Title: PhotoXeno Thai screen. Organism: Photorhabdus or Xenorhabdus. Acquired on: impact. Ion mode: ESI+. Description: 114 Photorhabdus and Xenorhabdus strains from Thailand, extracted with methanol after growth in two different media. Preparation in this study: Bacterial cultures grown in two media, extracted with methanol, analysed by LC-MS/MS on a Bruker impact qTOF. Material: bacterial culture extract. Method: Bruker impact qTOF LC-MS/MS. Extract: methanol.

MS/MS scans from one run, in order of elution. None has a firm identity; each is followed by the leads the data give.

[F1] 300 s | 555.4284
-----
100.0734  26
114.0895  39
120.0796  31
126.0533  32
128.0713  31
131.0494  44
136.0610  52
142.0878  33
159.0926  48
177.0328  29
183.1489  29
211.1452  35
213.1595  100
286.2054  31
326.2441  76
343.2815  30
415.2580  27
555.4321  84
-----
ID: No confident match or formula.

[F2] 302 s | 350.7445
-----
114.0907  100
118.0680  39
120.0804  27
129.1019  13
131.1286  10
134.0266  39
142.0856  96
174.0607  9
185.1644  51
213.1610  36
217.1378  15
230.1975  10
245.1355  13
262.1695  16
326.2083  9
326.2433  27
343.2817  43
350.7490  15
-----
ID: Fragments with one fitting formula: 131.1286 C5H15N4+.

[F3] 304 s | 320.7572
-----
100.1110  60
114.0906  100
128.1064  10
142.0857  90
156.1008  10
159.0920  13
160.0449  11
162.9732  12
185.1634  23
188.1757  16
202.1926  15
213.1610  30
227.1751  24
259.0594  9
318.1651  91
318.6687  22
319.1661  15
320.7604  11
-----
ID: Fragments with one fitting formula: 100.1110 C6H14N+.

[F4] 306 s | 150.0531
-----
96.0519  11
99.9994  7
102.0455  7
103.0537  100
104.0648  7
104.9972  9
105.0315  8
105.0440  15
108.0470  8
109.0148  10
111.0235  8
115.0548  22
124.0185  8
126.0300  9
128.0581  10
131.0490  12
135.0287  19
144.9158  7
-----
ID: Tentative composition C8H8NO2+.

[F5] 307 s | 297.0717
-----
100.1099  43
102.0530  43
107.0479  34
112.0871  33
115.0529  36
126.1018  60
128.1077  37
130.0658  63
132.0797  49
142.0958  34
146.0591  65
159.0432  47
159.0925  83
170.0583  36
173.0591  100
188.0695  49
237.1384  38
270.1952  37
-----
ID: Fragments with one fitting formula: 102.0530 C4H8NO2+, 100.1099 C6H14N+.

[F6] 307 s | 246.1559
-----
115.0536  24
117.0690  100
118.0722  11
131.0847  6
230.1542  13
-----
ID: Ranked ion formulas (unconfirmed): C14H20N3O+, score 0.14.

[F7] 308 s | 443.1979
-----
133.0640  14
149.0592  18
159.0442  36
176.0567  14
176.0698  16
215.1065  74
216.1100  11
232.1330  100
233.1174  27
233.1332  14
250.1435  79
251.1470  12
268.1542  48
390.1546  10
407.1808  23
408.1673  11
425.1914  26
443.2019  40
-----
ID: Peaks explained: 268.1542 C14H22NO4+, 250.1435 C14H20NO3+, 232.1330 C14H18NO2+, 215.1065 C14H15O2+. [M+H]+ of C20H30N2O9, probably Amicoumacin B, CC(C)CC(NC(=O)C(O)C(O)C(N)CC(=O)O)C(O)Cc1cccc(O)c1C(=O)O. (p = 0.74).
Possible structures for C20H30N2O9 [M+H]+ (probability): Amicoumacin B, CC(C)CC(NC(=O)C(O)C(O)C(N)CC(=O)O)C(O)Cc1cccc(O)c1C(=O)O: 74%; not listed: 26%

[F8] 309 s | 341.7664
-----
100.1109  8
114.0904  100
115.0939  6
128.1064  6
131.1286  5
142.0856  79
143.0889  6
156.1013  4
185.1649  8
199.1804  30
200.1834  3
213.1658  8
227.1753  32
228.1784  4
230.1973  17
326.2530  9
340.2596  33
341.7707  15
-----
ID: Fragments with one fitting formula: 131.1286 C5H15N4+, 100.1109 C6H14N+.

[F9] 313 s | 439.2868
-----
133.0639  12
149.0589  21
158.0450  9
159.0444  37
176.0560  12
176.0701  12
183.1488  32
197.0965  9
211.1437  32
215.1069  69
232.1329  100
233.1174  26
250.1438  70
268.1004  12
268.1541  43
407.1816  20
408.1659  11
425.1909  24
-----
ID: Main product ions: 268.1541 C14H22NO4+, 250.1438 C14H20NO3+, 232.1329 C14H18NO2+, 215.1069 C14H15O2+. Tentative composition C22H39N4O5+. (p = 0.59)

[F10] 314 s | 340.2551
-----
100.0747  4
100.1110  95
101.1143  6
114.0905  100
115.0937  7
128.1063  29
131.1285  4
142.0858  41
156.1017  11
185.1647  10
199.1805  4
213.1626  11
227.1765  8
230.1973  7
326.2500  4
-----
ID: Ranked ion formulas (unconfirmed): C18H34N3O3+, score 0.09. Fragments with one fitting formula: 100.1110 C6H14N+.

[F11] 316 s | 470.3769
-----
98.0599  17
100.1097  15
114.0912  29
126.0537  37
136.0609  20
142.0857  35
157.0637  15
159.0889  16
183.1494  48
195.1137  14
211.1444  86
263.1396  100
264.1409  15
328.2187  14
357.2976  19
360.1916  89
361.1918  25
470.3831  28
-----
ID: Fragments with one fitting formula: 100.1097 C6H14N+.

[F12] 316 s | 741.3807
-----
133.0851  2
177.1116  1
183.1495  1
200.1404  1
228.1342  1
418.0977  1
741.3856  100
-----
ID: Tentative composition C36H53N8O9+. This scan alone may not settle the call. (p = 0.70).
Possible structures for C36H52N8O9 [M+H]+ (probability): CCC(C)C(NC(=O)C1CCCN1C(=O)CNC(=O)C1CCCN1C(=O)C(N)Cc1ccccc1)C(=O)N1CCCC1C(=O)NC(CC(N)=O)C(=O)O: 30%; not listed: 70%

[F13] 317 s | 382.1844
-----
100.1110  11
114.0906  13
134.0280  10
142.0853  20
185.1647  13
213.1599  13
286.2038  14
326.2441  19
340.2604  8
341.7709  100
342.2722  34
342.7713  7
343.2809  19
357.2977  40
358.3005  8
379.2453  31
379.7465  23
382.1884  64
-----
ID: Tentative composition C19H28NO7+. This scan alone may not settle the call. Some main peaks are unassigned, so the spectrum may be mixed.

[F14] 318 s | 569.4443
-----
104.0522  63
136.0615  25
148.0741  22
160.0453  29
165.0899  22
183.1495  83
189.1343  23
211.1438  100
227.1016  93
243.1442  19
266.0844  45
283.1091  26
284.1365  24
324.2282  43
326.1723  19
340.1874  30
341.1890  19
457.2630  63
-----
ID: No annotation.

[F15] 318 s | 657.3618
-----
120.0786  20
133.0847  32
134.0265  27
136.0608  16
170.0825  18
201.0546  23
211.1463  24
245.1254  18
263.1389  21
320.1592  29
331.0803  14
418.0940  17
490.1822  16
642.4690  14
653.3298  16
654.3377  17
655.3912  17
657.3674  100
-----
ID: Tentative composition C28H58NaO15+. This ion alone may not settle the call.

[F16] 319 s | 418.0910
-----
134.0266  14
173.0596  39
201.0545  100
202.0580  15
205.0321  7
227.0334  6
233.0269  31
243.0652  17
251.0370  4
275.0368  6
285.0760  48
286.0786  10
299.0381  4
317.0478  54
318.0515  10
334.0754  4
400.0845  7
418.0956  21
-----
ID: Fragments: 317.0478 C16H13O5S+, 173.0596 C11H9O2+. Tentative composition C20H20NO7S+. (p = 0.51)

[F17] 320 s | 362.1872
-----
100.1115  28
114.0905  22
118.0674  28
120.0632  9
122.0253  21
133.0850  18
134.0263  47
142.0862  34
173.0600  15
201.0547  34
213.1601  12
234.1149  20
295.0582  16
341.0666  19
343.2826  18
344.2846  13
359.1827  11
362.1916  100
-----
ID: Fragments with one fitting formula: 120.0632 C4H10NO3+, 100.1115 C6H14N+.

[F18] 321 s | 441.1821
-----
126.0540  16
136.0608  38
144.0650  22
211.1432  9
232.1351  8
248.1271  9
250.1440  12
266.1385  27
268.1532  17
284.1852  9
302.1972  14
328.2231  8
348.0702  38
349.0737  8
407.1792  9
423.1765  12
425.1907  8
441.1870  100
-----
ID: C20H29N2O9+; most likely C20H28N2O9 as [M+H]+. No structure assigned. This scan alone may not settle the call. (p = 0.72)

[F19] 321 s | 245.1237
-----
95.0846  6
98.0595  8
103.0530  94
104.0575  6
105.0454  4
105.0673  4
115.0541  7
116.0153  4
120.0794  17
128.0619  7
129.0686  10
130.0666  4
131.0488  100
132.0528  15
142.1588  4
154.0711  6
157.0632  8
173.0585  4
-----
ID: Tentative composition C14H17N2O2+. This scan alone may not settle the call. (p = 0.63)

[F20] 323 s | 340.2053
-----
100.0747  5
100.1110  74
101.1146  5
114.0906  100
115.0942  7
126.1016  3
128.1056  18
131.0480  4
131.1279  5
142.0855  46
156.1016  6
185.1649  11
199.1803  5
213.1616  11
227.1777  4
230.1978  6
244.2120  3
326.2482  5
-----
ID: Fragments with one fitting formula: 131.1279 C5H15N4+, 100.1110 C6H14N+.

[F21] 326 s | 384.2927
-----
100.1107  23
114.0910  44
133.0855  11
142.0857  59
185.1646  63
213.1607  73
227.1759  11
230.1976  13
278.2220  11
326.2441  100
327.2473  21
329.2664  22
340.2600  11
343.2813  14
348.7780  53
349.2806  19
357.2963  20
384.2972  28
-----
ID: Fragments with one fitting formula: 100.1107 C6H14N+.

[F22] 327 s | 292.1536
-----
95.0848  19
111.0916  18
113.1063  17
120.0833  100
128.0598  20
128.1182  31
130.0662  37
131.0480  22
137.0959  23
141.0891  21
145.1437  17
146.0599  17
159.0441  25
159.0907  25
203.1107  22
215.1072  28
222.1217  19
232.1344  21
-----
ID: Main product ions: 215.1072 C14H15O2+, 130.0662 C9H8N+. Tentative composition C16H22NO4+. (p = 0.57)

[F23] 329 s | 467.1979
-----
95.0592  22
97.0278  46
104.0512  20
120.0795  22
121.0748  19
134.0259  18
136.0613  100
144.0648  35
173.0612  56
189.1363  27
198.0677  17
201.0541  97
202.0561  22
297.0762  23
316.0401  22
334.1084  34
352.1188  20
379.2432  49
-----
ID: Tentative composition C22H31N2O9+. This ion alone may not settle the call. (p = 0.58)

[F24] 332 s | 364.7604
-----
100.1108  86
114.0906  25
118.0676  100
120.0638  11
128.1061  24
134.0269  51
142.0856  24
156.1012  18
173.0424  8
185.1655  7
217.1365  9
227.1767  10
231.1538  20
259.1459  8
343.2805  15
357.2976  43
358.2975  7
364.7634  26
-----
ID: Fragments with one fitting formula: 120.0638 C4H10NO3+, 100.1108 C6H14N+.

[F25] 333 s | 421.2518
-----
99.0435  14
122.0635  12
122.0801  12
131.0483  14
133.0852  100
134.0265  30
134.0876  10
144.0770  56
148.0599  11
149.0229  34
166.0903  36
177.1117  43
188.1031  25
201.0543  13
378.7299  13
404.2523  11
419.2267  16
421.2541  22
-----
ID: Fragments with one fitting formula: 122.0801 C4H12NO3+.
